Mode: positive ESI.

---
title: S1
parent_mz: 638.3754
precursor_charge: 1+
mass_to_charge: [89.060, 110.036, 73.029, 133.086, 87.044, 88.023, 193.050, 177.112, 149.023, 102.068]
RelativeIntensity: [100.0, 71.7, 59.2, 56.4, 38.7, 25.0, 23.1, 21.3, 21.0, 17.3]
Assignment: By mass alone: 89.060 C4H9O2+, 87.044 C4H7O2+, 73.029 C3H5O2+. Possible markers: 89.060 (polyethylene glycol unit). Candidate ion formulas, none certain: C30H56NO13+, score 0.44. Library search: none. RT = 11.8 min Collision energy 30.

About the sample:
Acquired on: Thermo Scientific Q Exactive Plus
